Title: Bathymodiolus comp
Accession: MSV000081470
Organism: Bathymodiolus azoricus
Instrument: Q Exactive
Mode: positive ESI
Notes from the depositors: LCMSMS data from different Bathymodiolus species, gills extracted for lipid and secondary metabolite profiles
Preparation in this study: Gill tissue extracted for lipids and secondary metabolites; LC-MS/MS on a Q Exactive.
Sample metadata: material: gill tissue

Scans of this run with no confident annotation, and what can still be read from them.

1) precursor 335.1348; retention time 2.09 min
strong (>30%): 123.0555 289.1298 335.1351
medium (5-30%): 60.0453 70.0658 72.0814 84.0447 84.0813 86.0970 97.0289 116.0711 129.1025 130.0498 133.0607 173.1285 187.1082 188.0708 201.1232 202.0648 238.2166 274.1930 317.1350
Losses from the precursor: CH2O2 to 289.1298. Candidate ion formulas, none certain: C15H19N4O5+, score 0.65. The first would be C15H18N4O5 as [M+H]+. If C15H19N4O5+: fragments: 289.1298 C14H17N4O3+, 188.0708 C11H10NO2+, 187.1082 C8H15N2O3+, 133.0607 C4H9N2O3+, 130.0498 C5H8NO3+, 129.1025 C6H13N2O+, 123.0555 C6H7N2O+, 116.0711 C5H10NO2+, 97.0289 C5H5O2+, 86.0970 C5H12N+, 84.0813 C5H10N+, 84.0447 C4H6NO+, 72.0814 C4H10N+, 70.0658 C4H8N+, 60.0453 C2H6NO+.

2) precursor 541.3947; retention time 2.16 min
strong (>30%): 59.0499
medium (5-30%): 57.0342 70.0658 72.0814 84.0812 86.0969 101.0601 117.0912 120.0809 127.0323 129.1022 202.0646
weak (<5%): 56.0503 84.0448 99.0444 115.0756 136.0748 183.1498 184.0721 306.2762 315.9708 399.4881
Low-mass fragments fit 120.0809 C8H10N+, 117.0912 C6H13O2+, 101.0601 C5H9O2+, 86.0969 C5H12N+, 84.0812 C5H10N+, 72.0814 C4H10N+, 70.0658 C4H8N+, 59.0499 C3H7O+, 57.0342 C3H5O+.

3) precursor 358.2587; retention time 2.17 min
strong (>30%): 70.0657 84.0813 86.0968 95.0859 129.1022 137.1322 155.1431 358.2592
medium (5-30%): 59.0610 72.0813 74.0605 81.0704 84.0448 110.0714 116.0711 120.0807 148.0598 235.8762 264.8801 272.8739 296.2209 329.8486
Composition C19H36NO5+; not identified further. A better scan would help confirm this. Estimated probability 0.94.
Peak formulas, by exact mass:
  70.0657 C4H8N+
  72.0813 C4H10N+
  74.0605 C3H8NO+
  81.0704 C6H9+
  84.0448 C4H6NO+
  84.0813 C5H10N+
  86.0968 C5H12N+
  95.0859 C7H11+
  116.0711 C5H10NO2+
  120.0807 C8H10N+
  137.1322 C10H17+
  155.1431 C10H19O+
  358.2592 precursor

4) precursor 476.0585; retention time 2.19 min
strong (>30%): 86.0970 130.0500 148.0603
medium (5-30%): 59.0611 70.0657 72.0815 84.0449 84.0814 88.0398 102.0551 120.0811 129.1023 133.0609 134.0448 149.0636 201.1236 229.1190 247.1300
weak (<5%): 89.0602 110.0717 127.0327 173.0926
Low-mass fragments fit 130.0500 C5H8NO3+, 129.1023 C6H13N2O+, 120.0811 C8H10N+, 102.0551 C4H8NO2+, 88.0398 C3H6NO2+, 86.0970 C5H12N+, 84.0814 C5H10N+, 84.0449 C4H6NO+, 72.0815 C4H10N+, 70.0657 C4H8N+, 59.0611 C2H7N2+.

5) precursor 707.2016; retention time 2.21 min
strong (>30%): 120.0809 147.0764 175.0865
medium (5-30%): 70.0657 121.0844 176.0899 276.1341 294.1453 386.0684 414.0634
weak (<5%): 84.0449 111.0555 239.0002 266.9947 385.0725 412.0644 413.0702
Low-mass fragments fit 147.0764 C5H11N2O3+, 120.0809 C8H10N+, 70.0657 C4H8N+.

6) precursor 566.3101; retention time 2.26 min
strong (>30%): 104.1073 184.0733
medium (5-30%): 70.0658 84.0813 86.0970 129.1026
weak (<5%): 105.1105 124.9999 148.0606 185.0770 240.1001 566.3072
Best ion formula, uncertain: C26H49NO10P+. Estimated probability 0.85.
Peak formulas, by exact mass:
  70.0658 C4H8N+
  84.0813 C5H10N+
  86.0970 C5H12N+
  104.1073 C5H14NO+
  184.0733 C5H15NO4P+
  566.3072 precursor

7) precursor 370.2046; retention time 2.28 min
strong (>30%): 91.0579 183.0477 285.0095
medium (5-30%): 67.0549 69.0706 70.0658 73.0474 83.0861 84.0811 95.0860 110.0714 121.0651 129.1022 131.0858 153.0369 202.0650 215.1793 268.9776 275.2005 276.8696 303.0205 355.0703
Low-mass fragments fit 131.0858 C10H11+, 121.0651 C8H9O+, 110.0714 C5H8N3+, 95.0860 C7H11+, 84.0811 C5H10N+, 83.0861 C6H11+, 70.0658 C4H8N+, 69.0706 C5H9+, 67.0549 C5H7+.

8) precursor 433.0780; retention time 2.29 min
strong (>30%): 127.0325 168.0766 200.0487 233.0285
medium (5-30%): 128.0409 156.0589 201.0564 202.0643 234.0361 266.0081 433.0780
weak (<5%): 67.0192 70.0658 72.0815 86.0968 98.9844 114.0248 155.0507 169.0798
C14H21N6O4S3+; most likely C14H20N6O4S3 as [M+H]+. No structure assigned. Estimated probability 0.88.
Peak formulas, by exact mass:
  86.0968 C5H12N+
  127.0325 C5H7N2S+
  156.0589 C6H10N3S+
  168.0766 C7H10N3O2+
  200.0487 C7H10N3O2S+
  202.0643 C7H12N3O2S+
  433.0780 precursor
Structure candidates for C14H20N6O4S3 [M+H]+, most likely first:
  Cn1cnc(SSSc2ncn(C)c2CC(N)C(=O)O)c1CC(N)C(=O)O (in silico), p=0.19
  other, p=0.81

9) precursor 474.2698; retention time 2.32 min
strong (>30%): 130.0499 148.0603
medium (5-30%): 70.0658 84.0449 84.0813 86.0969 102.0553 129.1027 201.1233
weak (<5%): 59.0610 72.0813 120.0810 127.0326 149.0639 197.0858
Low-mass fragments fit 130.0499 C5H8NO3+, 129.1027 C6H13N2O+, 102.0553 C4H8NO2+, 86.0969 C5H12N+, 84.0813 C5H10N+, 84.0449 C4H6NO+, 70.0658 C4H8N+.

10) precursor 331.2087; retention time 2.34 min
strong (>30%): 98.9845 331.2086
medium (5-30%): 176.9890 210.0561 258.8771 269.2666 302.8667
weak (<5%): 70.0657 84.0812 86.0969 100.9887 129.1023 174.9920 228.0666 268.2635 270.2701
C15H32NaO6+; most likely C15H32O6 as [M+Na]+. No structure assigned. This ion alone may not settle the call. Estimated probability 0.85.

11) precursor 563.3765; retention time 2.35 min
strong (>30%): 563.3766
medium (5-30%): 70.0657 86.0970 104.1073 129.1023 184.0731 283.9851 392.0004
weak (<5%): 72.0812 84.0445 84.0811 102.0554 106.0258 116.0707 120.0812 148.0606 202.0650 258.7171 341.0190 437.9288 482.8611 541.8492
Low-mass fragments fit 129.1023 C6H13N2O+, 120.0812 C8H10N+, 116.0707 C5H10NO2+, 104.1073 C5H14NO+, 102.0554 C4H8NO2+, 86.0970 C5H12N+, 84.0811 C5H10N+, 84.0445 C4H6NO+, 72.0812 C4H10N+, 70.0657 C4H8N+.

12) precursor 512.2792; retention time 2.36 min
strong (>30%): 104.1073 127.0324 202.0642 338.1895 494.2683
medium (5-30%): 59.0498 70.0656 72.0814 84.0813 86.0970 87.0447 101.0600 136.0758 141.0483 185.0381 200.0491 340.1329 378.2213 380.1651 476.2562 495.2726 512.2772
Candidate ion formulas, none certain: C25H42N3O6S+, score 0.62. The first would be C25H41N3O6S as [M+H]+. If C25H42N3O6S+: fragment formulas: 494.2683 C25H40N3O5S+, 380.1651 C18H26N3O4S+, 378.2213 C20H32N3O2S+, 340.1329 C15H22N3O4S+, 338.1895 C17H28N3O2S+, 202.0642 C7H12N3O2S+, 141.0483 C6H9N2S+, 136.0758 C8H10NO+, 127.0324 C5H7N2S+, 104.1073 C5H14NO+, 101.0600 C5H9O2+, 87.0447 C4H7O2+, 86.0970 C5H12N+, 84.0813 C5H10N+, 72.0814 C4H10N+, 70.0656 C4H8N+, 59.0498 C3H7O+.

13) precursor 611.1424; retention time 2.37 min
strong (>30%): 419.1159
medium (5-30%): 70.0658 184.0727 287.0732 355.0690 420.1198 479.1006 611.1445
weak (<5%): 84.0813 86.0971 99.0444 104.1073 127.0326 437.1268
Low-mass fragments fit 70.0658 C4H8N+.

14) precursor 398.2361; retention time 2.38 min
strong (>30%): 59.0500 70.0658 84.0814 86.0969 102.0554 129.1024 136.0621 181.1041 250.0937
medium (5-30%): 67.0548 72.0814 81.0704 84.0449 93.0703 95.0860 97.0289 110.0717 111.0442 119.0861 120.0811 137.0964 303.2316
Low-mass fragments fit 137.0964 C9H13O+, 136.0621 C5H6N5+, 129.1024 C6H13N2O+, 120.0811 C8H10N+, 119.0861 C9H11+, 111.0442 C6H7O2+, 110.0717 C5H8N3+, 102.0554 C4H8NO2+, 97.0289 C5H5O2+, 95.0860 C7H11+, 93.0703 C7H9+, 86.0969 C5H12N+, 84.0814 C5H10N+, 84.0449 C4H6NO+, 81.0704 C6H9+, 72.0814 C4H10N+, 70.0658 C4H8N+, 67.0548 C5H7+, 59.0500 C3H7O+.

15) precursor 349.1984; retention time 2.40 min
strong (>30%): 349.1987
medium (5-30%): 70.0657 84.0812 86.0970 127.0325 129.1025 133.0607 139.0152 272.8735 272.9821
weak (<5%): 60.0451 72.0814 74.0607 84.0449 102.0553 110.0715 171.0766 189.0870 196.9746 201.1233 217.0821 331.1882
Losses from the precursor: H2O to 331.1882. Low-mass fragments fit 171.0766 C7H11N2O3+, 129.1025 C6H13N2O+, 110.0715 C5H8N3+, 102.0553 C4H8NO2+, 86.0970 C5H12N+, 84.0812 C5H10N+, 84.0449 C4H6NO+, 74.0607 C3H8NO+, 72.0814 C4H10N+, 70.0657 C4H8N+, 60.0451 C2H6NO+.

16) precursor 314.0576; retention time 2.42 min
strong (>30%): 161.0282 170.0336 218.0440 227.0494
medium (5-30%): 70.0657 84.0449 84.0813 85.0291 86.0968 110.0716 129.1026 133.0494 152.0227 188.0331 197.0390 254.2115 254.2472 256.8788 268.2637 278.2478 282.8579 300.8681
Low-mass fragments fit 110.0716 C5H8N3+, 86.0968 C5H12N+, 85.0291 C4H5O2+, 84.0813 C5H10N+, 84.0449 C4H6NO+, 70.0657 C4H8N+.

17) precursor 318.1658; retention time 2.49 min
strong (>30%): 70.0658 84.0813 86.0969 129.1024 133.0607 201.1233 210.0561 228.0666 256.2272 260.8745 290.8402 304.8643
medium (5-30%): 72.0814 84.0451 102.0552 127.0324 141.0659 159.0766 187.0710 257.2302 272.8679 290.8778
C13H24N3O6+; most likely C13H23N3O6 as [M+H]+. No structure assigned. Estimated probability 0.97.
Peak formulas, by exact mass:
  70.0658 C4H8N+
  72.0814 C4H10N+
  84.0451 C4H6NO+
  84.0813 C5H10N+
  86.0969 C5H12N+
  102.0552 C4H8NO2+
  129.1024 C6H13N2O+
  133.0607 C4H9N2O3+
  141.0659 C6H9N2O2+
  159.0766 C6H11N2O3+
  187.0710 C7H11N2O4+
  201.1233 C9H17N2O3+

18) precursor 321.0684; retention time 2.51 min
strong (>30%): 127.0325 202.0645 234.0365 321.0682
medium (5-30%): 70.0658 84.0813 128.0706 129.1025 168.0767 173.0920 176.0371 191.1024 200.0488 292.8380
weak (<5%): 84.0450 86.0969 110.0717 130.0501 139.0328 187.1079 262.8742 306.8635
C10H17N4O4S2+; most likely C10H16N4O4S2 as [M+H]+. No structure assigned. Estimated probability 0.88.
Peak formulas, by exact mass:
  70.0658 C4H8N+
  84.0813 C5H10N+
  110.0717 C5H8N3+
  127.0325 C5H7N2S+
  128.0706 C6H10NO2+
  129.1025 C6H13N2O+
  130.0501 C5H8NO3+
  168.0767 C7H10N3O2+
  173.0920 C7H13N2O3+
  187.1079 C8H15N2O3+
  191.1024 C7H15N2O4+
  200.0488 C7H10N3O2S+
  202.0645 C7H12N3O2S+
  234.0365 C7H12N3O2S2+ loss of C3H5NO2
  321.0682 precursor
Structure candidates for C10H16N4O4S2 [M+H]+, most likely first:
  Cn1cnc(SSCC(N)C(=O)O)c1CC(N)C(=O)O (in silico), p=0.21
  other, p=0.79

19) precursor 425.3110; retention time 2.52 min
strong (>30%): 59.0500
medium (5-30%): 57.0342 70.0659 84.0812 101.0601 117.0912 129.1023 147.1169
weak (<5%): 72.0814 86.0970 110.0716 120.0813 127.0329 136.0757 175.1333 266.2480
Low-mass fragments fit 147.1169 C11H15+, 117.0912 C6H13O2+, 101.0601 C5H9O2+, 84.0812 C5H10N+, 70.0659 C4H8N+, 59.0500 C3H7O+, 57.0342 C3H5O+.

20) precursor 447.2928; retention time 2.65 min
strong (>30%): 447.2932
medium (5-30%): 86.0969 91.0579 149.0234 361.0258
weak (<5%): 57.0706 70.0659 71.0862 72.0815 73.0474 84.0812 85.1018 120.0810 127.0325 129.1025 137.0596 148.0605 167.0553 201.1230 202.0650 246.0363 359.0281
Low-mass fragments fit 129.1025 C6H13N2O+, 120.0810 C8H10N+, 86.0969 C5H12N+, 85.1018 C6H13+, 84.0812 C5H10N+, 72.0815 C4H10N+, 71.0862 C5H11+, 70.0659 C4H8N+, 57.0706 C4H9+.

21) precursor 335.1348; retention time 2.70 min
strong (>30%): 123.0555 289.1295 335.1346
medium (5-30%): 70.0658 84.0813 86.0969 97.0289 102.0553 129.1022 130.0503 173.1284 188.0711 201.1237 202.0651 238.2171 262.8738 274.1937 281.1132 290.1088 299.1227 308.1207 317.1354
Losses from the precursor: CH2O2 to 289.1295. Candidate ion formulas, none certain: C15H19N4O5+, score 0.52. The first would be C15H18N4O5 as [M+H]+. If C15H19N4O5+: peaks explained: 289.1295 C14H17N4O3+, 281.1132 C13H17N2O5+, 188.0711 C11H10NO2+, 130.0503 C5H8NO3+, 129.1022 C6H13N2O+, 123.0555 C6H7N2O+, 102.0553 C4H8NO2+, 97.0289 C5H5O2+, 86.0969 C5H12N+, 84.0813 C5H10N+, 70.0658 C4H8N+.

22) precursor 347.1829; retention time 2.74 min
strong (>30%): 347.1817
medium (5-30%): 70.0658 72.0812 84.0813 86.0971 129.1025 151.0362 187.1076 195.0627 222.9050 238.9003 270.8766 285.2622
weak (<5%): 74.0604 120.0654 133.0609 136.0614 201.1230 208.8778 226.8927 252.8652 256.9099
Low-mass fragments fit 129.1025 C6H13N2O+, 120.0654 C4H10NO3+, 86.0971 C5H12N+, 84.0813 C5H10N+, 74.0604 C3H8NO+, 72.0812 C4H10N+, 70.0658 C4H8N+.
